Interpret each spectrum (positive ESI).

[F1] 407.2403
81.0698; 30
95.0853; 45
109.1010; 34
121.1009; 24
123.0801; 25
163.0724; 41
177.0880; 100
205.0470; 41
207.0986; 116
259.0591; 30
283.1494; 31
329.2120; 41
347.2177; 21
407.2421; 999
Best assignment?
Ion formula probably C23H35O6+. A better scan would help confirm this. It comes off at 270 s.

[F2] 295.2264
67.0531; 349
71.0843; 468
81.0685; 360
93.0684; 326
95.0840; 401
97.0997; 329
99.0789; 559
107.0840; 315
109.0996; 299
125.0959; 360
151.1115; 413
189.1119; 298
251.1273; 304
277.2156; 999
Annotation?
Composition C18H31O3+; not identified further. A better scan would help confirm this. It comes off at 271 s.

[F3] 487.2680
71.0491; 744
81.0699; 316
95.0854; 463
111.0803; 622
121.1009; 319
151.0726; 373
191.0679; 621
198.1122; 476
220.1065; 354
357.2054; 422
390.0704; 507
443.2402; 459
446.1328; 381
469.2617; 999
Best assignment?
Composition C28H39O7+; not identified further. Estimated probability 0.99. It comes off at 271 s.
Peaks: 71.0491 = C4H7O+; 81.0699 = C6H9+; 95.0854 = C7H11+; 111.0803 = C7H11O+; 121.1009 = C9H13+; 357.2054 = C22H29O4+ loss of C6H10O3

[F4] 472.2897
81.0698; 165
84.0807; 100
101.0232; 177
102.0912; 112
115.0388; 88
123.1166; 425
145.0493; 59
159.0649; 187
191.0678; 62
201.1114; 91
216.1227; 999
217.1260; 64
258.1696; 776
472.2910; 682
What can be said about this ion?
Ion formula probably C24H42NO8+. A better scan would help confirm this. Estimated probability 0.78. It comes off at 271 s.
Peaks: 81.0698 = C6H9+; 84.0807 = C5H10N+; 101.0232 = C4H5O3+; 102.0912 = C5H12NO+; 115.0388 = C5H7O3+; 123.1166 = C9H15+; 145.0493 = C6H9O4+; 159.0649 = C7H11O4+; 201.1114 = C10H17O4+; 216.1227 = C10H18NO4+; 258.1696 = C13H24NO4+; 472.2910 = C24H42NO8+ precursor

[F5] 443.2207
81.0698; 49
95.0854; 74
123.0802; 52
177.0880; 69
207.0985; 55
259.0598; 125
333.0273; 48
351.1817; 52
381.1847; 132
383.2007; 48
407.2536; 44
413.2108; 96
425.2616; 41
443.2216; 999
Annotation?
[M+Na]+ of C16H32N6O7; a weak lead is COCOCN(COC)c1nc(N(COC)COC)nc(N(COC)COC)n1 or something close to it. Class: Organonitrogen compounds. A better scan would help confirm this. Estimated probability 0.50. It comes off at 272 s.
Peaks: 81.0698 = C6H9+; 95.0854 = C7H11+; 123.0802 = C8H11O+; 381.1847 = C14H26N6NaO5+ loss of C2H6O2; 383.2007 = C14H28N6NaO5+ loss of C2H4O2; 413.2108 = C15H30N6NaO6+ loss of CH2O; 443.2216 = C16H32N6NaO7+ precursor
Candidates for C16H32N6O7 [M+Na]+, with the chance of each: COCOCN(COC)c1nc(N(COC)COC)nc(N(COC)COC)n1, p=0.22; COCN(COC)c1nc(N(COC)COC)nc(N(COC)COCCO)n1 (in silico), p=0.10; not listed, p=0.68

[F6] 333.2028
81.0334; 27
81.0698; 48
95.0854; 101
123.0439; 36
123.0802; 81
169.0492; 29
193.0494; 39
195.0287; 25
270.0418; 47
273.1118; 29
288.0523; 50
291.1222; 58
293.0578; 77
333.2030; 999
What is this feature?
Ion formula probably C18H30NaO4+. It comes off at 272 s.

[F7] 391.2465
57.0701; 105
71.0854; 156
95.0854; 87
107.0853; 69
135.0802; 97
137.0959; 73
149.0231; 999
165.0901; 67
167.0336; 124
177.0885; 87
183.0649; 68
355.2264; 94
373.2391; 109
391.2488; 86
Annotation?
C23H35O5+; most likely C23H34O5 as [M+H]+. No structure assigned. Estimated probability 0.84. It comes off at 273 s.
Peaks: 57.0701 = C4H9+; 71.0854 = C5H11+; 95.0854 = C7H11+; 107.0853 = C8H11+; 135.0802 = C9H11O+; 137.0959 = C9H13O+; 149.0231 = C8H5O3+; 165.0901 = C10H13O2+; 167.0336 = C8H7O4+; 183.0649 = C9H11O4+; 355.2264 = C23H31O3+ loss of 2 H2O; 391.2488 = C23H35O5+ precursor

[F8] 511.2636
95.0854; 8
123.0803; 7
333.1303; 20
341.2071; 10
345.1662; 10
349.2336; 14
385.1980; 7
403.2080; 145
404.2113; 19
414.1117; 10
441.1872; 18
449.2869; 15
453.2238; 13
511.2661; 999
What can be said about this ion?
C28H40NaO7+; most likely C28H40O7 as [M+Na]+. No structure assigned. Estimated probability 0.81. It comes off at 273 s.
Peaks: 95.0854 = C7H11+; 123.0803 = C8H11O+; 333.1303 = C16H22NaO6+ loss of C12H18O; 341.2071 = C20H30NaO3+ loss of C8H10O4; 345.1662 = C18H26NaO5+ loss of C10H14O2; 349.2336 = C19H34NaO4+ loss of C9H6O3; 385.1980 = C21H30NaO5+ loss of C7H10O2; 403.2080 = C21H32NaO6+ loss of C7H8O; 441.1872 = C23H30NaO7+ loss of C5H10; 453.2238 = C25H34NaO6+ loss of C3H6O; 511.2661 = C28H40NaO7+ precursor

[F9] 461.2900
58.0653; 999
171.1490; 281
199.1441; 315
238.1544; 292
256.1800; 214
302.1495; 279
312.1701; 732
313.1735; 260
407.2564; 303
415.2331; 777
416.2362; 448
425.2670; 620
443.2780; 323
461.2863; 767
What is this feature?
C27H41O6+; most likely C27H40O6 as [M+H]+. No structure assigned. It comes off at 273 s.

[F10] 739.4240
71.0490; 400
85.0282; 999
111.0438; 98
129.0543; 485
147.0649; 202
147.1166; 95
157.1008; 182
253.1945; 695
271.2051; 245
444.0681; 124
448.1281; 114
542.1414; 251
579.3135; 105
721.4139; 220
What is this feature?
[M+H]+ of C39H62O13; a weak lead is CC1OC(OC2C(OC3CCC4(C)C(=CCC5C4CCC4(C)C5CC5OC6(CCC(CO)CO6)C(C)C54)C3)OC(CO)C(O)C2O)C(O)C(O)C1O or something close to it. Class: Steroids and steroid derivatives. Estimated probability 0.52. It comes off at 273 s.
Peaks: 71.0490 = C4H7O+; 85.0282 = C4H5O2+; 111.0438 = C6H7O2+; 129.0543 = C6H9O3+; 147.0649 = C6H11O4+; 147.1166 = C11H15+; 157.1008 = C12H13+; 253.1945 = C19H25+; 271.2051 = C19H27O+; 579.3135 = C31H47O10+ loss of C8H16O3; 721.4139 = C39H61O12+ loss of H2O

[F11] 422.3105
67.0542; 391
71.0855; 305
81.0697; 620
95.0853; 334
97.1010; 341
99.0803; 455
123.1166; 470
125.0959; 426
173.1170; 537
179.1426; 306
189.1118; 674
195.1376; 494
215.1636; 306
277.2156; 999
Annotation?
Likely the lipid MG 18:1;O3 (C21H40O7, [M+NH4]+). Estimated probability 0.84. It comes off at 273 s.
Peaks: 67.0542 = C5H7+; 71.0855 = C5H11+; 81.0697 = C6H9+; 95.0853 = C7H11+; 97.1010 = C7H13+; 99.0803 = C6H11O+; 123.1166 = C9H15+; 125.0959 = C8H13O+; 173.1170 = C9H17O3+; 179.1426 = C12H19O+; 189.1118 = C9H17O4+; 195.1376 = C12H19O2+; 215.1636 = C12H23O3+; 277.2156 = C18H29O2+ loss of C3H15NO5

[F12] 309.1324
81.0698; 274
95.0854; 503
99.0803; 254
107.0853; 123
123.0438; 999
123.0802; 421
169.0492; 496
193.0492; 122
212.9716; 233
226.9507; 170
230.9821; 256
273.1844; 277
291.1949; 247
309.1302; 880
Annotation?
Ranked ion formulas (unconfirmed): C16H21O6+ (71% of fragment height). Low-mass fragments fit 169.0492 C8H9O4+, 123.0802 C8H11O+, 123.0438 C7H7O2+, 107.0853 C8H11+, 99.0803 C6H11O+, 95.0854 C7H11+, 81.0698 C6H9+. It comes off at 274 s.

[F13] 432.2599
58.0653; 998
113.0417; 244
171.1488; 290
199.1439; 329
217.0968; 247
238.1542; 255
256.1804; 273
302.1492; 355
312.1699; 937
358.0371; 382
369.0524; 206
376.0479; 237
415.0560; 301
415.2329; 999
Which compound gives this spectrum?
[M+NH4]+ of C22H30N4O4; a weak lead is Tentoxin, CC(C)CC1NC(=O)C(C)N(C)C(=O)CNC(=O)C(=Cc2ccccc2)N(C)C1=O or something close to it. Class: Carboxylic acids and derivatives. Estimated probability 0.65. It comes off at 275 s.
Peaks: 58.0653 = C3H8N+; 171.1488 = C9H19N2O+; 199.1439 = C10H19N2O2+; 217.0968 = C12H13N2O2+; 238.1542 = C12H20N3O2+ loss of C10H14N2O2; 256.1804 = C16H22N3+ loss of C6H12N2O4; 302.1492 = C16H20N3O3+ loss of C6H14N2O; 312.1699 = C18H22N3O2+ loss of C4H12N2O2; 415.2329 = C22H31N4O4+ loss of NH3
Candidates for C22H30N4O4 [M+NH4]+, with the chance of each: Tentoxin, CC(C)CC1NC(=O)C(C)N(C)C(=O)CNC(=O)C(=Cc2ccccc2)N(C)C1=O, p=0.65; not listed, p=0.35

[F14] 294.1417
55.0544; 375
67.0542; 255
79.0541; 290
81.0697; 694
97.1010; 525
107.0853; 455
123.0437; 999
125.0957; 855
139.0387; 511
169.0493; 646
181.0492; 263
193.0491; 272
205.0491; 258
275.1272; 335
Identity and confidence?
Ranked ion formulas (unconfirmed): C12H21N3NaO4+ (88% of fragment height). Low-mass fragments fit 169.0493 C8H9O4+, 139.0387 C7H7O3+, 125.0957 C8H13O+, 123.0437 C7H7O2+, 107.0853 C8H11+, 97.1010 C7H13+, 81.0697 C6H9+, 79.0541 C6H7+, 67.0542 C5H7+, 55.0544 C4H7+. It comes off at 275 s.

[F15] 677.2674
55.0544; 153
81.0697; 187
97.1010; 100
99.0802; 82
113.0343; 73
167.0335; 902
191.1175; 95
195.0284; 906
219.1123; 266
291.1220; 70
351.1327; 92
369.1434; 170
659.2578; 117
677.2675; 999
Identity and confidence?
Ranked ion formulas (unconfirmed): C36H41N2O11+ (100% of fragment height). Losses from the precursor: H2O to 659.2578. Low-mass fragments fit 113.0343 C4H5N2O2+, 99.0802 C6H11O+, 97.1010 C7H13+, 81.0697 C6H9+, 55.0544 C4H7+. It comes off at 276 s.

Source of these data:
Species: Alternaria
Instrument: Q Exactive
This injection: extract: ethyl acetate; material: fungal culture extract; method: C18 reverse phase, positive ESI, Q Exactive; time: 3 weeks
Title: Chemical and Genetic Fungal Diversity
Repository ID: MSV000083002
